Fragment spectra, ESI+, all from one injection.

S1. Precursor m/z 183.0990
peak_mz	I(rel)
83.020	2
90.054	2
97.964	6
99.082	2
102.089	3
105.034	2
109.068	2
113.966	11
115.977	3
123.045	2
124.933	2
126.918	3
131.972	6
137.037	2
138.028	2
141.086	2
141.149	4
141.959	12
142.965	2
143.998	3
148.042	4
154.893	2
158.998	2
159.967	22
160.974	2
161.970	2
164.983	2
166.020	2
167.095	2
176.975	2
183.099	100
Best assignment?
Reads as inorganic or metal-containing ion. This scan alone may not settle the call. tR 0.9 min.

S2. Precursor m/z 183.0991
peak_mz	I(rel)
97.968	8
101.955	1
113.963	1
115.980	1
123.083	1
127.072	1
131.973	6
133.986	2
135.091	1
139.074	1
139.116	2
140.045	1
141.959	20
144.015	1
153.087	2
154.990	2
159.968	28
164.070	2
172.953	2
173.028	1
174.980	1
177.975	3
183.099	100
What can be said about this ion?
Reads as inorganic or metal-containing ion. tR 0.9 min.

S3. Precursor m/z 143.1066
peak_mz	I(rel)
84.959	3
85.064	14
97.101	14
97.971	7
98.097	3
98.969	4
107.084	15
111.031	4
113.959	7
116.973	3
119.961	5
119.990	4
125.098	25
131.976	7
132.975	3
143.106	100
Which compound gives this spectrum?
C8H15O2+; most likely C8H14O2 as [M+H]+. No structure assigned. tR 0.9 min.

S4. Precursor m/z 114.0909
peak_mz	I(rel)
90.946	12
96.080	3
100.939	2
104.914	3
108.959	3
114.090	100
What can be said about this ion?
Composition C6H12NO+; not identified further. This scan alone may not settle the call. tR 1.0 min.

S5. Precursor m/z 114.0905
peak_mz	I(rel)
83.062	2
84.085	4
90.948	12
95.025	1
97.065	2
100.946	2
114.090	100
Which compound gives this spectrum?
Reads as inorganic or metal-containing ion. This scan alone may not settle the call. tR 1.0 min.

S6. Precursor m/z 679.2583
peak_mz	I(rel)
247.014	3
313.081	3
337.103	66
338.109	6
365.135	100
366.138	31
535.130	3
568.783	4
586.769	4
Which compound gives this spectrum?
Ranked ion formulas (unconfirmed): C27H44N4O14P+ 0.08. tR 1.4 min.

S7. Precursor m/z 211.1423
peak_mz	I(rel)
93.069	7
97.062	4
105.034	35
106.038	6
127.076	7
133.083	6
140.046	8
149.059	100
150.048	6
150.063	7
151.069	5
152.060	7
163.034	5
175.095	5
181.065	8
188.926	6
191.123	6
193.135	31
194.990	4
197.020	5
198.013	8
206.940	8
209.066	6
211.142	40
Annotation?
Small ions: 93.069 C7H9+. tR 1.8 min.

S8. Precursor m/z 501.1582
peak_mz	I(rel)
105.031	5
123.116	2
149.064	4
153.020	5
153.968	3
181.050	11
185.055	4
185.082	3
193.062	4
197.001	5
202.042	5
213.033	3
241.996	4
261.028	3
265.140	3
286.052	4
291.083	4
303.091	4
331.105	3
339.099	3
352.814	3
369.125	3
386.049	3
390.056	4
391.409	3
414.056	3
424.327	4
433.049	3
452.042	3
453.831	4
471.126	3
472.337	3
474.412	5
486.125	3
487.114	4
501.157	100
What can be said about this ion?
Tentative composition C20H30NaO13+. This scan alone may not settle the call. tR 1.9 min.

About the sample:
Organism or sample type: Homo sapiens
Mass spectrometer: maXis
Study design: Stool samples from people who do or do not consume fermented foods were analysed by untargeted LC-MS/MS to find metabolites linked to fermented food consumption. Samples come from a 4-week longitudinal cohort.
Material: feces
Study: Danone fermentation study
Accession: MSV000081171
